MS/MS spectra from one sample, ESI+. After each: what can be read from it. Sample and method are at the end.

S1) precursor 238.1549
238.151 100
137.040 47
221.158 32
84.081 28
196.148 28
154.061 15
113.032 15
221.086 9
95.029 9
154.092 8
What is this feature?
Small ions: 84.081 C5H10N+. Possible markers: 84.081 (lysine or pipecolate immonium). Retention time: 3.1 min.

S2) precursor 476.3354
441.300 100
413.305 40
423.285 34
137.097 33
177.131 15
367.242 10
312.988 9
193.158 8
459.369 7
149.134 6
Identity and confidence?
Tentative formulas, best first: C23H46N3O7+ 0.18. Mass differences fit H2O + NH3 to 441.300. Small ions: 149.134 C11H17+. Retention time: 3.1 min.

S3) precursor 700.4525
700.454 100 precursor
641.377 23 C32H59NaO9P+ (C3H9N lost)
517.386 20 C30H54NaO5+
184.074 3
683.529 2
Best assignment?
Probably PC 27:1;O, C35H68NO9P, as [M+Na]+. Retention time: 3.2 min.

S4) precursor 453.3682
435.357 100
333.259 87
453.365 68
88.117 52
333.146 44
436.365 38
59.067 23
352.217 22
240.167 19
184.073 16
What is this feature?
Best ion formula, uncertain: C26H49N2O4+. This ion alone may not settle the call. Retention time: 3.3 min.

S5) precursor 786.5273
786.527 100 precursor
184.073 14 C5H15NO4P+
728.479 1
768.517 1 C42H75NO9P+ (H2O lost)
552.407 1 C28H59NO7P+
768.496 1
Identity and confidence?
Likely formula C42H76NO10P ([M+H]+, ion C42H77NO10P+). Retention time: 3.4 min.

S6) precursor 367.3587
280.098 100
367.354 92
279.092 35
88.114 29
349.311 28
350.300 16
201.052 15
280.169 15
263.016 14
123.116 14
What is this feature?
Unknown. Retention time: 3.4 min.

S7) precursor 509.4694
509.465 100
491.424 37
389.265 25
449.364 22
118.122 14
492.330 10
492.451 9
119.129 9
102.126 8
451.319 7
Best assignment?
Small ions: 119.129 C4H15N4+. Retention time: 3.4 min.

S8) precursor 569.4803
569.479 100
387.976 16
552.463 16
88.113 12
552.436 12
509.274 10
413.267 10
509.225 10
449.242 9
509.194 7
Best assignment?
Small ions: 88.113 C5H14N+. Retention time: 3.4 min.

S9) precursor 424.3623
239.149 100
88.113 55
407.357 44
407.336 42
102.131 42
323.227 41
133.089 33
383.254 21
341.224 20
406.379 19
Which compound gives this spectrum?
Mass differences fit NH3 to 407.336. Small ions: 88.113 C5H14N+. Retention time: 3.5 min.

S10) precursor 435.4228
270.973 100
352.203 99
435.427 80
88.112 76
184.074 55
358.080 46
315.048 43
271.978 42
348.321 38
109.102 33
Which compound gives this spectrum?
Small ions: 109.102 C8H13+, 88.112 C5H14N+. Retention time: 3.5 min.

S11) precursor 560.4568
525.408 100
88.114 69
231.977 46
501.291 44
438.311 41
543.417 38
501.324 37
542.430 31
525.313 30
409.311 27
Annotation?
Unknown. Retention time: 3.5 min.

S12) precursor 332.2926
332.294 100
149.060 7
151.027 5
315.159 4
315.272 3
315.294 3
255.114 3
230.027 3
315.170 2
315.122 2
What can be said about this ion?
Best ion formula, uncertain: C20H39NNaO+. This ion alone may not settle the call. Retention time: 3.6 min.

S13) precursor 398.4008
381.374 100 C25H49O2+ (NH3 lost)
88.113 29
345.347 10
299.172 9
363.328 8
355.222 8
97.102 8 C7H13+
335.327 6
109.101 6 C8H13+
286.171 6
Which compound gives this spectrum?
Best ion formula, uncertain: C25H52NO2+. Retention time: 3.6 min.

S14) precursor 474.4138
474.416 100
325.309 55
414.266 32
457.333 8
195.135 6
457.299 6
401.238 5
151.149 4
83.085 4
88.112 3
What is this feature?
Small ions: 151.149 C11H19+, 88.112 C5H14N+, 83.085 C6H11+. Retention time: 3.6 min.

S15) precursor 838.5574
838.558 100 precursor
820.553 16 C46H79NO9P+ (H2O lost)
184.073 16 C5H15NO4P+
779.483 1
835.865 1
Which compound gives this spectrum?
Likely formula C46H80NO10P ([M+H]+, ion C46H81NO10P+). Retention time: 3.6 min.

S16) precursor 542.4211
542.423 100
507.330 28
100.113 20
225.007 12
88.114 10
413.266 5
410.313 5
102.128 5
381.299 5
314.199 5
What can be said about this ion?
Small ions: 102.128 C6H16N+, 100.113 C6H14N+. Retention time: 3.6 min.

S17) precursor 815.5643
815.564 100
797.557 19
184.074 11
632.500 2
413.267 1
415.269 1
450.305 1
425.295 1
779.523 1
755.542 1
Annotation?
Tentatively the lipid PC 36:4;O2 (C44H80NO10P, [M+H]+). What was isolated is the M+1 isotope of that ion. Retention time: 3.7 min.

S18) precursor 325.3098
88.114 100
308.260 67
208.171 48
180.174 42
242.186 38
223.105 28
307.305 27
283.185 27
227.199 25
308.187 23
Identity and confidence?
Best ion formula, uncertain: C21H41O2+. Retention time: 3.8 min.

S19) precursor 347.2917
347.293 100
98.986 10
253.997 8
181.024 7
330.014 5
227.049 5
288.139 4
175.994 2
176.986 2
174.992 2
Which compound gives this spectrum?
Best ion formula, uncertain: C21H40NaO2+. This ion alone may not settle the call. Retention time: 3.8 min.

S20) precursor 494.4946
322.347 100 C22H44N+
102.129 59 C6H16N+
476.353 49
340.356 40 C22H46NO+
103.132 25
100.112 19 C6H14N+
434.302 13
88.114 12
477.286 7
477.425 5
Identity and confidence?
Best ion formula, uncertain: C32H64NO2+. Retention time: 3.8 min.

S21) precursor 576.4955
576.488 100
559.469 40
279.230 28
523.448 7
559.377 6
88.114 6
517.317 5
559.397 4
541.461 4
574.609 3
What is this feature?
Tentative formulas, best first: C31H66N3O6+ 0.10. Mass differences fit NH3 to 559.469. Retention time: 3.8 min.

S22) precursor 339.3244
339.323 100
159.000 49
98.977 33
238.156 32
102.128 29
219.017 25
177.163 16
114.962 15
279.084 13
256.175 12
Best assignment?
Small ions: 102.128 C6H16N+. Retention time: 3.9 min.

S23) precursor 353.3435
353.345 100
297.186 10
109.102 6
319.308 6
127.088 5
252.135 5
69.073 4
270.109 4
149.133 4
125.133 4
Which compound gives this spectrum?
Small ions: 149.133 C11H17+, 125.133 C9H17+, 109.102 C8H13+. Retention time: 4.2 min.

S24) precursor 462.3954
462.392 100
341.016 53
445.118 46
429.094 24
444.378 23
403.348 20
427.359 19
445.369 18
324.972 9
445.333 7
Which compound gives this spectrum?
Mass differences fit NH3 to 445.369, H2O + NH3 to 427.359. Retention time: 4.2 min.

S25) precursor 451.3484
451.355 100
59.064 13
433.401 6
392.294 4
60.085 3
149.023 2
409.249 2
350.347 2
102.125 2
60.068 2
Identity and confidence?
Unknown. Retention time: 4.3 min.

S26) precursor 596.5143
596.509 100 precursor
579.482 35 C32H67O8+ (NH3 lost)
327.198 4
386.962 4
133.084 4
561.487 3
88.111 3
489.045 3
578.487 3
100.112 2
What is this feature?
[M+NH4]+ of C32H66O8; a weak lead is CCCCCCCCCCCCCCCCCCOCCOCCOCCOCCOCCOCCOCCO or something close to it. This scan alone may not settle the call. Retention time: 4.3 min.
Chance of each structure for C32H66O8 [M+NH4]+: 0.53 CCCCCCCCCCCCCCCCCCOCCOCCOCCOCCOCCOCCOCCO | 0.47 not listed

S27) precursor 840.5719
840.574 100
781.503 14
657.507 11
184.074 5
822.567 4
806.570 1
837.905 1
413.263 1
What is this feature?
Mass differences fit H2O to 822.567, C3H9N to 781.503. Retention time: 4.3 min.

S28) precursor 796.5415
796.548 100 precursor
737.470 16
613.480 13
778.539 7 C42H78NNaO8P+ (H2O lost)
184.073 5
708.482 2
595.484 1
Which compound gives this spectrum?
Best ion formula, uncertain: C42H80NNaO9P+. This ion alone may not settle the call. Retention time: 4.4 min.

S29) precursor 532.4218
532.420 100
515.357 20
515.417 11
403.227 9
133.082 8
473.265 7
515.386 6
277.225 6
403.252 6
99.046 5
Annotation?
No confident match or formula. Retention time: 4.4 min.

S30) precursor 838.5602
838.560 100 precursor
820.553 20 C46H79NO9P+ (H2O lost)
184.073 17 C5H15NO4P+
804.551 12
779.484 5 C43H72O10P+ (C3H9N lost)
655.479 2
752.487 2 C41H71NO9P+ (C5H10O lost)
802.539 2 C46H77NO8P+ (2 H2O lost)
792.510 1
740.469 1 C43H67NO7P+ (C3H14O3 lost)
What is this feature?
Likely formula C46H80NO10P ([M+H]+, ion C46H81NO10P+). Retention time: 4.5 min.

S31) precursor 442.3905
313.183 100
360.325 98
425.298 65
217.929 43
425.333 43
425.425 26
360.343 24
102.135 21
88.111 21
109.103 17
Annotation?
Best ion formula, uncertain: C26H52NO4+. Retention time: 4.5 min.

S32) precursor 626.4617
433.405 100 C29H53O2+
626.463 34 precursor
573.414 17 C35H57O6+ (2 H2O + NH3 lost)
609.425 8
475.421 6
457.417 4
What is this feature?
Likely formula C35H60O8 ([M+NH4]+, ion C35H64NO8+). Retention time: 4.5 min.
Chance of each structure for C35H60O8 [M+NH4]+: 0.14 CCCCCCCCCCCCCCCCCCCCCCCc1cc(O)cc(OC2OC(C(=O)O)C(O)C(O)C2O)c1 (in silico) | 0.03 CCCCCCCCCCCCCCCCCCCCCc1cc(OC)c(C)c(OC2OC(C(=O)O)C(O)C(O)C2O)c1 (in silico) | 0.83 not listed

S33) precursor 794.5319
794.528 100 precursor
735.458 27 C39H69NaO9P+ (C3H9N lost)
611.462 22
184.074 1
Annotation?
Probably PC 34:3;O, C42H78NO9P, as [M+Na]+. Retention time: 4.5 min.

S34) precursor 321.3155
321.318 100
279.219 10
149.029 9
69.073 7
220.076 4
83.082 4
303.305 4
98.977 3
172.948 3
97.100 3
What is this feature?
Mass differences fit H2O to 303.305. Retention time: 4.5 min.

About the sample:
Sample origin: Mus musculus
Enos background: +/+
Material: plasma
Genotype: db/m
Health: control
Project: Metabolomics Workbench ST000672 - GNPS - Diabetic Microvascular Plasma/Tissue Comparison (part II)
